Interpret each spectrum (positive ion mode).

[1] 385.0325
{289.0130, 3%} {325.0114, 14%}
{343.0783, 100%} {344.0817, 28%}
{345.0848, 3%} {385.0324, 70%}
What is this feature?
Mass differences fit C2H4O2 to 325.0114. Tentative composition C14H16Cl2N2NaO5+. Another ion of the same compound would help confirm this. Much of the strong signal is not assigned to this ion. Elutes at 3.1 min.

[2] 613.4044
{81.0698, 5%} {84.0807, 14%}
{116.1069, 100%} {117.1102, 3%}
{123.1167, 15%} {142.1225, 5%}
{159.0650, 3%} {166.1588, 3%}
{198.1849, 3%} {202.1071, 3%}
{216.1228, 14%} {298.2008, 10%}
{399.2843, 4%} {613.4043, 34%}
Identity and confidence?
Assigned ions: 216.1228 C10H18NO4+, 123.1167 C9H15+, 116.1069 C6H14NO+, 84.0807 C5H10N+. Ion C32H57N2O9+, likely [M+H]+ of C32H56N2O9; structure open. Elutes at 3.2 min.

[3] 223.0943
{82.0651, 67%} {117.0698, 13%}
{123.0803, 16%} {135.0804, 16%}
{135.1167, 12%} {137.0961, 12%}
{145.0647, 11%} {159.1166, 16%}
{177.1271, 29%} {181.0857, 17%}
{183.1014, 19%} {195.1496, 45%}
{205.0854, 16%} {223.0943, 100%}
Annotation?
Low-mass fragments fit 137.0961 C9H13O+, 135.1167 C10H15+, 123.0803 C8H11O+, 82.0651 C5H8N+. No formula scored well. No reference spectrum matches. Elutes at 3.2 min.

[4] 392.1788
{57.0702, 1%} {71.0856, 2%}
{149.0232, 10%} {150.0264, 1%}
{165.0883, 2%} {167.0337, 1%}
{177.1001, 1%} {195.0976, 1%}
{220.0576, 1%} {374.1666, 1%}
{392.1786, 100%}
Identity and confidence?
Ion C17H27N3NaO6+, likely [M+Na]+ of C17H27N3O6; structure open. Another ion of the same compound would help confirm this. Elutes at 3.2 min.

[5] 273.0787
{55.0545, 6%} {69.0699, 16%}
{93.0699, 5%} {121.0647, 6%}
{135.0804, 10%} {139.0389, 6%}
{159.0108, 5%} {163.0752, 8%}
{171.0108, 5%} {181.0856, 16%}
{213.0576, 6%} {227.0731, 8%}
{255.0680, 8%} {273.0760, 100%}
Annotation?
Mass differences fit H2O to 255.0680, CH2O2 to 227.0731, C2H4O2 to 213.0576. Ranked ion formulas (unconfirmed): C12H17O5S+, score 0.71. If right, neutral C12H16O5S, [M+H]+. Under C12H17O5S+: fragment formulas: 181.0856 C10H13O3+, 69.0699 C5H9+. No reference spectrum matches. Elutes at 3.2 min.

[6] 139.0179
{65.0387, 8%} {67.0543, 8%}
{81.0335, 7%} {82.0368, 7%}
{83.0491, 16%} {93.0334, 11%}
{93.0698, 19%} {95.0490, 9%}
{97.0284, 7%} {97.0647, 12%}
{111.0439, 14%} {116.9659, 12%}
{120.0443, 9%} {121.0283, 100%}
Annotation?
Low-mass fragments fit 65.0387 C5H5+. No formula scored well. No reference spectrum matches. Elutes at 3.2 min.

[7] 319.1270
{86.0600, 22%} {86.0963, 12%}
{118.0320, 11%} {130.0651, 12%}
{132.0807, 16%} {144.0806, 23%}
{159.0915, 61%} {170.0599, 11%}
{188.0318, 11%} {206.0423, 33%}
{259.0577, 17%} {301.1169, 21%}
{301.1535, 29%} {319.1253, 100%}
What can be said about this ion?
Mass differences fit H2O to 301.1169. Tentative composition C14H20N2NaO5+. This scan alone may not settle the call. Elutes at 3.2 min.

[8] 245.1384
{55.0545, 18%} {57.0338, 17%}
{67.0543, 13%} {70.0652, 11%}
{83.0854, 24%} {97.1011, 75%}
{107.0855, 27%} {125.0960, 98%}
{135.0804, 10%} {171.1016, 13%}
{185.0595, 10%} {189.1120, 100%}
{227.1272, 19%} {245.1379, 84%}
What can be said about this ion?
Mass differences fit H2O to 227.1272, C6H10O5 to 83.0854. Low-mass fragments fit 171.1016 C9H15O3+, 125.0960 C8H13O+, 107.0855 C8H11+, 97.1011 C7H13+, 83.0854 C6H11+, 67.0543 C5H7+, 57.0338 C3H5O+, 55.0545 C4H7+. No formula scored well. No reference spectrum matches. Elutes at 3.2 min.

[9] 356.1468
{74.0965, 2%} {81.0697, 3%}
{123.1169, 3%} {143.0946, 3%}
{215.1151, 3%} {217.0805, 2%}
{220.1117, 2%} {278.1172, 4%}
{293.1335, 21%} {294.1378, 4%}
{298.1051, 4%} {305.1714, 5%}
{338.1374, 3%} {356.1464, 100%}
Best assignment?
Mass differences fit H2O to 338.1374. Tentative composition C18H23NNaO5+. Another ion of the same compound would help confirm this. Elutes at 3.3 min.

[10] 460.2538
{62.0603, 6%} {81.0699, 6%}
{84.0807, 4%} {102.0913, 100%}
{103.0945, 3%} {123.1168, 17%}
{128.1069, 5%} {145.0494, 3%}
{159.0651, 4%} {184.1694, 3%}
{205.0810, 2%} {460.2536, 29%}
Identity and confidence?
Tentative composition C22H38NO9+. This scan alone may not settle the call. Elutes at 3.3 min.

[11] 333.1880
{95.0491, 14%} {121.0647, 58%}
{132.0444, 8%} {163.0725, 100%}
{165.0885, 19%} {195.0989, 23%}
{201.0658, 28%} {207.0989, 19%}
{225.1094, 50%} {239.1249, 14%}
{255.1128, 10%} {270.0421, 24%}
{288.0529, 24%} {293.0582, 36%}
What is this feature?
Tentative composition C12H25N6O5+. This scan alone may not settle the call. Elutes at 3.3 min.

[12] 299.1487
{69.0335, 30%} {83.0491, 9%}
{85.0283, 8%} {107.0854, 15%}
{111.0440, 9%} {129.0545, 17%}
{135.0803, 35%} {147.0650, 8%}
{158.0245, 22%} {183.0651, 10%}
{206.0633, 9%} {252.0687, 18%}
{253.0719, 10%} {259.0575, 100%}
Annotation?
Tentative composition C15H23O6+. This scan alone may not settle the call. Much of the strong signal is not assigned to this ion. Elutes at 3.4 min.

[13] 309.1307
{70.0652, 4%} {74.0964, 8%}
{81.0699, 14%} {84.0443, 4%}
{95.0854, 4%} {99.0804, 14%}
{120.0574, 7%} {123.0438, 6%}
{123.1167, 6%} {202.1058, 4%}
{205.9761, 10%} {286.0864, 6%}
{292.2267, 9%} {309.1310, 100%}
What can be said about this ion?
Low-mass fragments fit 123.1167 C9H15+, 123.0438 C7H7O2+, 99.0804 C6H11O+, 95.0854 C7H11+, 84.0443 C4H6NO+, 81.0699 C6H9+, 74.0964 C4H12N+, 70.0652 C4H8N+. Often a marker: 84.0443 (glutamate or glutamine fragment), 70.0652 (proline immonium); isomers are possible. No formula scored well. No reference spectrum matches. Elutes at 3.4 min.

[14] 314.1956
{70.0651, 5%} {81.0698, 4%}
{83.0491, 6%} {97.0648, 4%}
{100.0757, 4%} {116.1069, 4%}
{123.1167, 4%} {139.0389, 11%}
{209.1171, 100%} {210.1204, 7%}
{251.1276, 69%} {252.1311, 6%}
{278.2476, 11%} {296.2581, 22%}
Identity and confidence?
Fragments: 251.1276 C14H19O4+, 209.1171 C12H17O3+, 139.0389 C7H7O3+, 83.0491 C5H7O+. Ion C16H28NO5+, likely [M+NH4]+ of C16H24O5; structure open. Elutes at 3.4 min.

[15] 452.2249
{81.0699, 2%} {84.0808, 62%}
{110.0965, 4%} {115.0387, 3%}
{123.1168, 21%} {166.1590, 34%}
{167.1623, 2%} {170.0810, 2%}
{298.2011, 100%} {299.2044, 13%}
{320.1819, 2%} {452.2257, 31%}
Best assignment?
Assigned ions: 298.2011 C16H28NO4+, 166.1590 C11H20N+, 84.0808 C5H10N+. [M+Na]+ of C21H35NO8; best candidate, uncertain: COC(=O)CCC(=O)OCCN1C(C)(C)CC(OC(=O)CCC(=O)OC)CC1(C)C. Elutes at 3.4 min.
Structure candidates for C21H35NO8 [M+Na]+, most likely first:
- 52% COC(=O)CCC(=O)OCCN1C(C)(C)CC(OC(=O)CCC(=O)OC)CC1(C)C
- 48% none of these

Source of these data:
Sample origin: Alternaria
Mass spectrometer: Q Exactive
Method: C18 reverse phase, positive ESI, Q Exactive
Time: 3 weeks
Material: fungal culture extract
Extract: ethyl acetate
Data set: Chemical and Genetic Fungal Diversity
Keywords: LCMS, ALTERNARIA
Accession: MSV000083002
